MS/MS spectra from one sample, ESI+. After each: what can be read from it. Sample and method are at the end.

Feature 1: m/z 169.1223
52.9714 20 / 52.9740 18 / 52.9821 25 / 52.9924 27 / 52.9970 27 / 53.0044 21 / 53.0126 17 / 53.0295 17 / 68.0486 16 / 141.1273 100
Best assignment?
Likely formula C10H16O2 ([M+H]+, ion C10H17O2+). Some main peaks are unassigned, so the spectrum may be mixed. Retention 5.8 min.

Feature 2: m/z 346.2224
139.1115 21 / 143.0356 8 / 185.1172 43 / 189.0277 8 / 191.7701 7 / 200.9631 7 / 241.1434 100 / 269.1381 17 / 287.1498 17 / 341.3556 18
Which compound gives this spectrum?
The ion is C17H32NO6+. A better scan would help confirm this. (p = 0.98). Retention 5.9 min.

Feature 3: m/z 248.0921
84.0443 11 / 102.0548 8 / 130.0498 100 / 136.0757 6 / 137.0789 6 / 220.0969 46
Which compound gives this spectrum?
Fragments: 220.0969 C12H14NO3+, 130.0498 C5H8NO3+. Likely N-Phenylacetylglutamic acid, O=C(O)CCC(NC(=O)Cc1ccccc1)C(=O)O (C13H15NO5, [M+H-H2O]+). (p = 0.70). Retention 4.9 min.
Candidates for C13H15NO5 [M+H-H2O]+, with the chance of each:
  N-Phenylacetylglutamic acid, O=C(O)CCC(NC(=O)Cc1ccccc1)C(=O)O, p=0.70
  none of these, p=0.30

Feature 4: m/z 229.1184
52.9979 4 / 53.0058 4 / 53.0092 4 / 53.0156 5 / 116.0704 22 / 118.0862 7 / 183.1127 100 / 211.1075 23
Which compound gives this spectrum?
Likely formula C10H16N2O4 ([M+H]+, ion C10H17N2O4+). A better scan would help confirm this. (p = 0.75). Retention 3.9 min.

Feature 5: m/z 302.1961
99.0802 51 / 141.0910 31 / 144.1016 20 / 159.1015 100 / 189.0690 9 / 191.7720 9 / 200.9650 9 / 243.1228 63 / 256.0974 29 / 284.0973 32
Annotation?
Best ion formula, uncertain: C15H28NO5+. Another ion of the same compound would help confirm this. (p = 0.51). Retention 6.1 min.

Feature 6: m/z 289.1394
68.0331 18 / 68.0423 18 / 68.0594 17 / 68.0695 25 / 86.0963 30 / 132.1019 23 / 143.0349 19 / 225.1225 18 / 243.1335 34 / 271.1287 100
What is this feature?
Best ion formula, uncertain: C12H21N2O6+. Retention 5.0 min.

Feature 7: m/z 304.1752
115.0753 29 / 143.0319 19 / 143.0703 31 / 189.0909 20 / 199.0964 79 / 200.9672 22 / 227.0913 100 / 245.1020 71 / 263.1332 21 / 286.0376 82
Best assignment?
Best ion formula, uncertain: C14H26NO6+. (p = 0.74). Retention 4.0 min.

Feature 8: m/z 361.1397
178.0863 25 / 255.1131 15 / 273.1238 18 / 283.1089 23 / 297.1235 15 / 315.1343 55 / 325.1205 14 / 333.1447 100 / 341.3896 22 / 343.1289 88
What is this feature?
Main product ions: 343.1289 C18H19N2O5+, 333.1447 C17H21N2O5+. Likely formula C18H20N2O6 ([M+H]+, ion C18H21N2O6+). (p = 0.89). Retention 5.6 min.

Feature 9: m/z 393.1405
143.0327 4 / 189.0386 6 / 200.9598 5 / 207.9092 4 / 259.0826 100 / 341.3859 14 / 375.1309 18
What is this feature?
Tentatively Riboflavol, Cc1cc2nc3c(=O)n(O)c(=O)nc-3n(CC(O)C(O)C(O)CO)c2cc1C or a related isomer (C17H20N4O7, [M+H]+). (p = 0.57). Retention 5.5 min.
Candidates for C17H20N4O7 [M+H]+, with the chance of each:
  Riboflavol, Cc1cc2nc3c(=O)n(O)c(=O)nc-3n(CC(O)C(O)C(O)CO)c2cc1C, p=0.21
  Cc1cc2nc3c(=O)[nH]c(=O)nc-3n(CC(O)C(O)C(O)CO)c2cc1CO, p=0.17
  COc1cc2c(cc1C)nc1c(=O)[nH]c(=O)nc-1n2CC(O)C(O)C(O)CO, p=0.05
  none of these, p=0.57

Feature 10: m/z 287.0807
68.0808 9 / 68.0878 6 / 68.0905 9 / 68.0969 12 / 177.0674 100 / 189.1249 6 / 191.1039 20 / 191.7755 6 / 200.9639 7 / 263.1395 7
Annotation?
Best ion formula, uncertain: C9H21O6P2+. A better scan would help confirm this. (p = 0.69). Retention 4.6 min.
Candidates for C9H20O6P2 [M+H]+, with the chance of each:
  CCC1(COP(C)(=O)OC)COP(C)(=O)OC1, p=0.24
  none of these, p=0.76

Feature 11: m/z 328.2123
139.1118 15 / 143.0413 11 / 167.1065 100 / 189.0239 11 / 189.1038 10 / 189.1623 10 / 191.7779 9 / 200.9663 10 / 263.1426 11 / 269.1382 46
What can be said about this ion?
Ranked ion formulas (unconfirmed): C17H30NO5+ (33% of fragment height). Neutral losses: C3H9N to 269.1382. Retention 5.9 min.

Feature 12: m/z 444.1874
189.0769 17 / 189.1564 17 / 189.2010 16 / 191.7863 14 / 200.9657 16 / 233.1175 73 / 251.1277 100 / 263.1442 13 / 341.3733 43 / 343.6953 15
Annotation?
Best ion formula, uncertain: C20H30NO10+. A better scan would help confirm this. (p = 0.77). Retention 6.3 min.

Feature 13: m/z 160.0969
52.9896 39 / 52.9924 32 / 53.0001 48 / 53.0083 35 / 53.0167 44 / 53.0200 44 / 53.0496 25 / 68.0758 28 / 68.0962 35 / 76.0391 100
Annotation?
The ion is C7H14NO3+. Some main peaks are unassigned, so the spectrum may be mixed. Retention 4.2 min.

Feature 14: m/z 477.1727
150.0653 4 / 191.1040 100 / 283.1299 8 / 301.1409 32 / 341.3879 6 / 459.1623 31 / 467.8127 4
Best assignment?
Neutral losses: H2O to 459.1623, C6H8O6 to 301.1409. Retention 4.0 min.

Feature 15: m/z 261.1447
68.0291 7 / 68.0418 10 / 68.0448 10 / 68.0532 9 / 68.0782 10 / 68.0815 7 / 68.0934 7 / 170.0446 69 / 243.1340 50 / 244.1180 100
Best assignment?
Neutral losses: NH3 to 244.1180, H2O to 243.1340. Retention 5.3 min.

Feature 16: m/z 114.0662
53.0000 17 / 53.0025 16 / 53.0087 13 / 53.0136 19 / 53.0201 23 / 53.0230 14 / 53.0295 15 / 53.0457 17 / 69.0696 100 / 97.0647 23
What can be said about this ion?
Best ion formula, uncertain: C4H8N3O+. Some main peaks are unassigned, so the spectrum may be mixed. Retention 4.4 min.

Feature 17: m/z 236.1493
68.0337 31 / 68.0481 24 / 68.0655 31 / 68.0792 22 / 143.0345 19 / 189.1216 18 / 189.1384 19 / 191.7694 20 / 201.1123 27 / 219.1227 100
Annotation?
Best ion formula, uncertain: C10H22NO5+. Some main peaks are unassigned, so the spectrum may be mixed. Retention 5.6 min.

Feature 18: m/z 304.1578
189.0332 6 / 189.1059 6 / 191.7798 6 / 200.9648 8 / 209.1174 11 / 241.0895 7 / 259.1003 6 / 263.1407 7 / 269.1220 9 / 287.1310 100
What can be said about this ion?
Best ion formula, uncertain: C14H26NO4S+. A better scan would help confirm this. (p = 0.69). Retention 6.0 min.

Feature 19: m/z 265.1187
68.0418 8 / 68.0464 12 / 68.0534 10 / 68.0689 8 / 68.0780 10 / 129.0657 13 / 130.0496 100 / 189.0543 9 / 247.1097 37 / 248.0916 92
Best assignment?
Best ion formula, uncertain: C13H17N2O4+. A better scan would help confirm this. (p = 0.75). Retention 5.3 min.

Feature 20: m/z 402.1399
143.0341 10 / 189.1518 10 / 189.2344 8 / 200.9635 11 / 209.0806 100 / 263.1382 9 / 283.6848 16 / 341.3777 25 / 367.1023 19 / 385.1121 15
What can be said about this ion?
Likely formula C17H20O10 ([M+NH4]+, ion C17H24NO10+). A better scan would help confirm this. (p = 0.77). Retention 4.7 min.

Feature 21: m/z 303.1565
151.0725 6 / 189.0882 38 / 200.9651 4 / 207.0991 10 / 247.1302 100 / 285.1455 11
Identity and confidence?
Ranked ion formulas (unconfirmed): C16H24NaO4+ (52% of fragment height). Neutral losses: H2O to 285.1455. Retention 4.4 min.

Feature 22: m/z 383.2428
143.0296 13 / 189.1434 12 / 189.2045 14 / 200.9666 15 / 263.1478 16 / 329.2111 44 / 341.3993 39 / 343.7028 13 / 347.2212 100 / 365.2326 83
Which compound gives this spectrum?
Assigned ions: 365.2326 C21H33O5+, 347.2212 C21H31O4+, 329.2111 C21H29O3+, 263.1478 C12H23O6+. Best ion formula, uncertain: C21H35O6+. (p = 0.59). Retention 6.1 min.

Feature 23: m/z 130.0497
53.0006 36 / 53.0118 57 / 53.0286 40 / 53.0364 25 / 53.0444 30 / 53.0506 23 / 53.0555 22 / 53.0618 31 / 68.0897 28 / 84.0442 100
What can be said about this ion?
The ion is C5H8NO3+. Some main peaks are unassigned, so the spectrum may be mixed. Retention 4.4 min.

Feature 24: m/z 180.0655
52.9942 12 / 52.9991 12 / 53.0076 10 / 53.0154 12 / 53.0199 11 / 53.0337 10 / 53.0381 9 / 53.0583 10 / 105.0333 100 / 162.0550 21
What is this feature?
Tentatively Hippuric acid, O=C(O)CNC(=O)c1ccccc1 or a related isomer (C9H9NO3, [M+H]+). (p = 0.53). Retention 6.0 min.

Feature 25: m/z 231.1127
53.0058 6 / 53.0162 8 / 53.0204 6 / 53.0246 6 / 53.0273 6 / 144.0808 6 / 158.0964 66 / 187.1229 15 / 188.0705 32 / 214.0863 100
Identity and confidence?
Likely formula C13H14N2O2 ([M+H]+, ion C13H15N2O2+). (p = 0.76). Retention 4.8 min.
Candidates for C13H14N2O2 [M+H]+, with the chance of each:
  Tetrahydroharman-3-carboxylic acid, CC1NC(C(=O)O)Cc2c1[nH]c1ccccc21, p=0.21
  none of these, p=0.79

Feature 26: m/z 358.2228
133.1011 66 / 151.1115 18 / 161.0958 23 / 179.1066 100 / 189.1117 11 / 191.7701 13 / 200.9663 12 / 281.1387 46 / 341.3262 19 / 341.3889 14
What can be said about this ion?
The ion is C18H32NO6+. A better scan would help confirm this. (p = 0.93). Retention 6.2 min.

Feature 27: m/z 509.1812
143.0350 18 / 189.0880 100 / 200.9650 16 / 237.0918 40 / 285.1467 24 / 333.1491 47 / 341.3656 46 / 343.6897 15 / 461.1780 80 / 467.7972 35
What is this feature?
Neutral losses: CH4S to 461.1780, C6H8O6 to 333.1491. Retention 4.7 min.

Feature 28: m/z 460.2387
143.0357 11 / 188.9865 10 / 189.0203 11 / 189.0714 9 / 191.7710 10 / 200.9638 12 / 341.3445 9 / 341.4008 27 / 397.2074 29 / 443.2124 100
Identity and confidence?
Neutral losses: NH3 to 443.2124. Retention 5.4 min.

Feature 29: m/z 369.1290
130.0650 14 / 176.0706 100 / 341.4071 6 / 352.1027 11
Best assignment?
Best ion formula, uncertain: C16H21N2O8+. (p = 0.74). Retention 5.6 min.
Candidates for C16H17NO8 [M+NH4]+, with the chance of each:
  Indolylacetylglucuronide, O=C(Cc1c[nH]c2ccccc12)OC1OC(C(=O)O)C(O)C(O)C1O, p=0.23
  O=C(O)Cc1cn(C2OC(C(=O)O)C(O)C(O)C2O)c2ccccc12 (in silico), p=0.06
  none of these, p=0.71

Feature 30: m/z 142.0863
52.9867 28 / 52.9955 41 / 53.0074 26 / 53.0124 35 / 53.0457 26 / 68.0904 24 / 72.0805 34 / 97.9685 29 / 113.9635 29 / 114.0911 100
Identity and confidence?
Assigned ions: 114.0911 C6H12NO+, 72.0805 C4H10N+. The ion is C7H12NO2+. Some main peaks are unassigned, so the spectrum may be mixed. Retention 4.1 min.

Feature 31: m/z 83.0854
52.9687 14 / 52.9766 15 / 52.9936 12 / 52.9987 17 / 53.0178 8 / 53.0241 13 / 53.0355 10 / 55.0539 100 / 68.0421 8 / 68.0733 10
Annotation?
Best ion formula, uncertain: C6H11+. Retention 5.7 min.

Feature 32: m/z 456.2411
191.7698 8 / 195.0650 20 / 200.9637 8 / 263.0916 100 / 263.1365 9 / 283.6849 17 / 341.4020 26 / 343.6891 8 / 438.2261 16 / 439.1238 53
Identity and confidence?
The ion is C23H38NO6S+. A better scan would help confirm this. (p = 0.94). Retention 6.0 min.

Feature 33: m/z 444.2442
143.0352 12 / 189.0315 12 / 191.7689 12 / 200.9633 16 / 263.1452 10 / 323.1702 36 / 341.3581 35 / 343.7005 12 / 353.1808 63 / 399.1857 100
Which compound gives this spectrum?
Neutral losses: C2H7N to 399.1857, C3H9NO2 to 353.1808. Retention 5.1 min.

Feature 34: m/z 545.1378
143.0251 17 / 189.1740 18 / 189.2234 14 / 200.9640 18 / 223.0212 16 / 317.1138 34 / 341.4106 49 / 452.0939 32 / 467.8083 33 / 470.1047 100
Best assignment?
Best ion formula, uncertain: C21H29N4O9S2+. A better scan would help confirm this. Retention 4.6 min.

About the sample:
Instrument: LTQ Orbitrap
This injection: method: positive ionization, DDA, LTQ Orbitrap; run type: pooled QC
Title: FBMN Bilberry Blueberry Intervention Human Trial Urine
Tags: Metabolomics, Clinical trial, Human Urine, High Resolution LC-MS
